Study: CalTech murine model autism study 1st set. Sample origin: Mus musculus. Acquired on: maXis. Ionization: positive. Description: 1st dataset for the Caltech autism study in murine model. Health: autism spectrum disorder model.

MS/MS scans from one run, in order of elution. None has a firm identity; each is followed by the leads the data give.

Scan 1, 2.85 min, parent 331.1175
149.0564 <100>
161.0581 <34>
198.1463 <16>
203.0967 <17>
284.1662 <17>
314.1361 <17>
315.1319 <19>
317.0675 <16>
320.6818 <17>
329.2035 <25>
Tentative composition C18H19O6+. A better scan would help confirm this. Much of the strong signal is not assigned to this ion.

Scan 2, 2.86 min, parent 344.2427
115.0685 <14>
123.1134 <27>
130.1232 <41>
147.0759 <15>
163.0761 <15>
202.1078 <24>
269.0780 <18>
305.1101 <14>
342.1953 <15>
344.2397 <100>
Low-mass fragments fit 130.1232 C7H16NO+.

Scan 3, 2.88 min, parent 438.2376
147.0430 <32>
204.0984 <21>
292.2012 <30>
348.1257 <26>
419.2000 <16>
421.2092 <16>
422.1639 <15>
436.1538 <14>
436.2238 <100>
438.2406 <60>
Tentative composition C25H32N3O4+.

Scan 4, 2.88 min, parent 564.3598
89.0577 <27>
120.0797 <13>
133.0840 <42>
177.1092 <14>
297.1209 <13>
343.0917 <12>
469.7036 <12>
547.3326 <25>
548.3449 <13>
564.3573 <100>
Precursor loses NH3 to 547.3326. Low-mass fragments fit 120.0797 C8H10N+. Commonly read as 120.0797 (phenylalanine immonium), though other structures fit. Formula candidates: C28H51N3NaO7+, score 0.19.

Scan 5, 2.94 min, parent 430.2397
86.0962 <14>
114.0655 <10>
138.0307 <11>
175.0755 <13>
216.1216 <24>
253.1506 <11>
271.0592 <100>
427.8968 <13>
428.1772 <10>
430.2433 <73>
Low-mass fragments fit 114.0655 C4H8N3O+, 86.0962 C5H12N+.

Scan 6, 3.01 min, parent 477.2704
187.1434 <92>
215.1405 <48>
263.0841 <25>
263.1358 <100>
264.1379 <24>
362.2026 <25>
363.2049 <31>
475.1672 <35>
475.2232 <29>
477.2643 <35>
Tentative composition C24H37N4O6+.
Assigned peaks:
  187.1434 = C9H19N2O2+
  215.1405 = C13H17N3+•
  363.2049 = C23H27N2O2+
  477.2643 = precursor

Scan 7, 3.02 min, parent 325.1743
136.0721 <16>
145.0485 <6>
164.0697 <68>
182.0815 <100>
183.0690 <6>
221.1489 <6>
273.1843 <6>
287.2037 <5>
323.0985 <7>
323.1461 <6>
Tentative composition C16H25N2O5+. A better scan would help confirm this.
Assigned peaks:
  145.0485 = C6H9O4+
  164.0697 = C9H10NO2+
  182.0815 = C9H12NO3+
  221.1489 = C9H21N2O4+

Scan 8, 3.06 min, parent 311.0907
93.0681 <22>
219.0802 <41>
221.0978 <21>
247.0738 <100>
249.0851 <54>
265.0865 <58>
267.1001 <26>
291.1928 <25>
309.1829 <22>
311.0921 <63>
The ion is C18H15O5+.

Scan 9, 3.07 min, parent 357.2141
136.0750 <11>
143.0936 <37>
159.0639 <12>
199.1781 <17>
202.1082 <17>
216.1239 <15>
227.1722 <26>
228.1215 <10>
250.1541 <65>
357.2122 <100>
Unassigned.

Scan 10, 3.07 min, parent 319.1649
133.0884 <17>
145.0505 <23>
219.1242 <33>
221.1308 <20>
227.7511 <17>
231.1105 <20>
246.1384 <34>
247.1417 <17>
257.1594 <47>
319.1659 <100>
Tentative composition C17H23N2O4+.

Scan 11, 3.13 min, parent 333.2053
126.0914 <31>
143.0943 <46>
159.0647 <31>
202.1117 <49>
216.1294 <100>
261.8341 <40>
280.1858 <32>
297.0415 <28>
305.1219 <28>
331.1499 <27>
Low-mass fragments fit 126.0914 C7H12NO+.

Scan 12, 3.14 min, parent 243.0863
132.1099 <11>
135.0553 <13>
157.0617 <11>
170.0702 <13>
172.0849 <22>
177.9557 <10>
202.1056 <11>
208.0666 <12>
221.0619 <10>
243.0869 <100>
Tentative composition C12H11N4O2+.

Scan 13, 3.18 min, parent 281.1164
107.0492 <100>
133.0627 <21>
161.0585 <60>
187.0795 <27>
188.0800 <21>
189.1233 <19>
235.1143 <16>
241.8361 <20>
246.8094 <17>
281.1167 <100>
Tentative composition C18H17O3+.

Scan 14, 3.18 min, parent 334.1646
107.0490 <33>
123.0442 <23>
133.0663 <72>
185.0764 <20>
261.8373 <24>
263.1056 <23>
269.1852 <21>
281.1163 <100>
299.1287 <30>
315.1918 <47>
The ion is C18H24NO5+. Much of the strong signal is not assigned to this ion.

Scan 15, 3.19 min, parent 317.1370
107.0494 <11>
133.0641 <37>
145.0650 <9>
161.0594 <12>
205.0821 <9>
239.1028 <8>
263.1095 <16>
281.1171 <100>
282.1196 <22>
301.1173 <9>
Tentative composition C18H21O5+. This ion alone may not settle the call.
Assigned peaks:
  107.0494 = C7H7O+
  133.0641 = C9H9O+
  145.0650 = C10H9O+
  161.0594 = C10H9O2+
  281.1171 = C18H17O3+ (2 H2O lost)

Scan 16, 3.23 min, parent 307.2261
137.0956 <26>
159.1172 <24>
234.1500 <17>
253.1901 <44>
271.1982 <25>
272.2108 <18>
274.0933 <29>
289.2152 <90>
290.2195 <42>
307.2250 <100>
The ion is C19H31O3+.

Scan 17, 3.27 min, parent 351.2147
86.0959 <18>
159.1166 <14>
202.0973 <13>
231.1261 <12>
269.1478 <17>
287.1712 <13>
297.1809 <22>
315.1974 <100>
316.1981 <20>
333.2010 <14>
Low-mass fragments fit 159.1166 C12H15+, 86.0959 C5H12N+. Commonly read as 86.0959 (leucine or isoleucine immonium), though other structures fit.

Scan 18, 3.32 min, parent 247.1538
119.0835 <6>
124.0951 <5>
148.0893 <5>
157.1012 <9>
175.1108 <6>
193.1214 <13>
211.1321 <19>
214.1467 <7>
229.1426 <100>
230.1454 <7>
Likely formula C12H22O5 ([M+H]+, ion C12H23O5+). A better scan would help confirm this.
Assigned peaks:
  157.1012 = C12H13+ (H10O5 lost)
  175.1108 = C12H15O+ (H8O4 lost)
  193.1214 = C12H17O2+ (3 H2O lost)
  211.1321 = C12H19O3+ (2 H2O lost)
  229.1426 = C12H21O4+ (H2O lost)

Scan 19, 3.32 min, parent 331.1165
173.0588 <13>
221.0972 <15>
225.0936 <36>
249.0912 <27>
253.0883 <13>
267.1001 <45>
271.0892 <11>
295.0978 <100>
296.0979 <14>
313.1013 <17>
Tentative composition C18H19O6+. This ion alone may not settle the call.

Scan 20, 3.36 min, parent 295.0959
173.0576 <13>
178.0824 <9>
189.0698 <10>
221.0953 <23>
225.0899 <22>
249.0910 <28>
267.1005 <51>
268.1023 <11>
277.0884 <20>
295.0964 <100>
The ion is C18H15O4+.

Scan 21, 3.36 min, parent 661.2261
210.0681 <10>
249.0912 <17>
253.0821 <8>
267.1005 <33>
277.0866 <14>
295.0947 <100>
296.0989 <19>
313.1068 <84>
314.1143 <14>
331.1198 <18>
Tentative composition C36H37O12+.
Assigned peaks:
  210.0681 = C14H10O2+•
  249.0912 = C17H13O2+
  267.1005 = C17H15O3+
  277.0866 = C18H13O3+
  295.0947 = C18H15O4+
  313.1068 = C18H17O5+
  314.1143 = C18H18O5+•

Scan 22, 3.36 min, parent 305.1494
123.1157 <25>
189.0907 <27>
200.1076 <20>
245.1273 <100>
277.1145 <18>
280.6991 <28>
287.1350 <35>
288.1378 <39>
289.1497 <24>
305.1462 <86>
Precursor loses C2H4O2 to 245.1273. Low-mass fragments fit 123.1157 C9H15+.

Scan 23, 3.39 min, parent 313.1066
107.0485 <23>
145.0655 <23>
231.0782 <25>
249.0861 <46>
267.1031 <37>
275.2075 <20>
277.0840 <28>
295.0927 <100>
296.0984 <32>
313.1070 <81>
The ion is C18H17O5+.

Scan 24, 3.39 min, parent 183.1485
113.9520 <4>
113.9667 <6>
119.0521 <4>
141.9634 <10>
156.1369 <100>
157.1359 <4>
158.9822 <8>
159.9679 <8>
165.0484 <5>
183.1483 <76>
The ion is C10H19N2O+. A better scan would help confirm this.

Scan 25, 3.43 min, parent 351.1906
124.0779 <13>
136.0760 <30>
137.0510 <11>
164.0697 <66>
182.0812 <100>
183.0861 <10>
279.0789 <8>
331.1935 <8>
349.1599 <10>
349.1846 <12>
Tentative composition C18H27N2O5+.
Assigned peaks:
  136.0760 = C8H10NO+
  164.0697 = C9H10NO2+
  182.0812 = C9H12NO3+

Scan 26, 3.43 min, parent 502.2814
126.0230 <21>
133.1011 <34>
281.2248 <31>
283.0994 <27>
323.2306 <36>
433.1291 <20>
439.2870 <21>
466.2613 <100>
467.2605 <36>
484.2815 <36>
Tentative composition C25H44NO7S+.

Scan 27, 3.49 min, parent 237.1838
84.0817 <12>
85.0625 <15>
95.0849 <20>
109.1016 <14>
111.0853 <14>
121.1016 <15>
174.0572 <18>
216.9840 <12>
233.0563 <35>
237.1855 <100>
Low-mass fragments fit 121.1016 C9H13+, 109.1016 C8H13+, 95.0849 C7H11+.

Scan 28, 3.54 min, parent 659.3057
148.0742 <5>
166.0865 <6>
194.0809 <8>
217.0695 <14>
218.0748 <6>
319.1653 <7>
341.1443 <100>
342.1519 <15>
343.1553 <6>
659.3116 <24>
Likely formula C17H22N2O4 ([2M+Na]+, ion C34H44N4NaO8+). This ion alone may not settle the call.
Assigned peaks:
  166.0865 = C9H12NO2+
  194.0809 = C10H12NO3+
  341.1443 = C14H21N4O6+
  342.1519 = C14H25NNaO7+

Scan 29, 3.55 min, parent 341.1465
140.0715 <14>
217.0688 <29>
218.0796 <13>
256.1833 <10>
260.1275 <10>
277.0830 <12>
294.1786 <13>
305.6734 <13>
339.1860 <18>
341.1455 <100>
The ion is C17H22N2NaO4+. This ion alone may not settle the call.

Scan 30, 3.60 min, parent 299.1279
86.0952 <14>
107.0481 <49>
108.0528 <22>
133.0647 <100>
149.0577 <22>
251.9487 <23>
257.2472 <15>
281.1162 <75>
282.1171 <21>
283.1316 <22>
Precursor loses H2O to 281.1162.
